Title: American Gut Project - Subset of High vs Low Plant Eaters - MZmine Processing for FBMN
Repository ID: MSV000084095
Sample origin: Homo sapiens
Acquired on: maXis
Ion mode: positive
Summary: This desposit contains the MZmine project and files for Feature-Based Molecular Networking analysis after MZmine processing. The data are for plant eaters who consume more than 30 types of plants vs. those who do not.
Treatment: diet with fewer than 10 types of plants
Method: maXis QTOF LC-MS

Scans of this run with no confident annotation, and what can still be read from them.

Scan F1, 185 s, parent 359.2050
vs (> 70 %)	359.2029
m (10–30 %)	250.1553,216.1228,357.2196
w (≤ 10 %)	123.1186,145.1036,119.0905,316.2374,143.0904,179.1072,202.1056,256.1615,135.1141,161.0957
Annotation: Unknown.

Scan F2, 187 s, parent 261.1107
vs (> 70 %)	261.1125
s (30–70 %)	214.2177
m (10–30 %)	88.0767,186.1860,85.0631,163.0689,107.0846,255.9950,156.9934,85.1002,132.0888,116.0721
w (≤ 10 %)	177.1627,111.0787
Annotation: Low-mass fragments fit 107.0846 C8H11+, 85.1002 C6H13+.

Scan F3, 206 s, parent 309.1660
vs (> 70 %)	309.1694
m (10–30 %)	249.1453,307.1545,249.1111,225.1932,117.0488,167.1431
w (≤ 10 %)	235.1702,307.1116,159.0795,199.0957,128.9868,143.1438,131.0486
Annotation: Neutral losses: C2H4O2 to 249.1453. Low-mass fragments fit 167.1431 C11H19O+.

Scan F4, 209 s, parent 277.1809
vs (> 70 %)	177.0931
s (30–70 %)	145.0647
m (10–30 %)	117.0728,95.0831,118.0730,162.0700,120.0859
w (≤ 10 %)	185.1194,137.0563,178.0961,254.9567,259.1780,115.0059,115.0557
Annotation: Best ion formula, uncertain: C17H25O3+. A better scan would help confirm this. Much of the strong signal is not assigned to this ion.

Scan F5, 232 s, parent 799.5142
vs (> 70 %)	411.2520
s (30–70 %)	411.2004
m (10–30 %)	412.2565
w (≤ 10 %)	797.3127,351.1815 [C19H27O6+],412.2052,429.2542
Annotation: Best ion formula, uncertain: C48H72NaO8+.

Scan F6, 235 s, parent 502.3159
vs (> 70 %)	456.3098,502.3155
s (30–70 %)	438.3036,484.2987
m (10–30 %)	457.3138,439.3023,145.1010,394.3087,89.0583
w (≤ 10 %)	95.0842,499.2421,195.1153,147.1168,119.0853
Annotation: Ion formula C29H44NO6+; adduct and structure open.

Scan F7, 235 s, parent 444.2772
vs (> 70 %)	444.2758 [C23H42NO5S+ precursor],168.0330 [C4H10NO4S+]
m (10–30 %)	414.2678 [C22H40NO4S+ (CH2O lost)]
w (≤ 10 %)	169.0333,89.0575,81.0712,161.1302,166.0518,95.0869,149.1345,150.0240,86.0598 [C4H8NO+],441.2754,147.1228
Annotation: Likely formula C23H41NO5S ([M+H]+, ion C23H42NO5S+).

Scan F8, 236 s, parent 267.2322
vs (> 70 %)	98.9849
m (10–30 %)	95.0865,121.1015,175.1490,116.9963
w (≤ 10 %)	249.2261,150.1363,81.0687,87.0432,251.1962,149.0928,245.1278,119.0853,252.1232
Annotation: Ion formula C17H31O2+; adduct and structure open. A better scan would help confirm this. Much of the strong signal is not assigned to this ion.
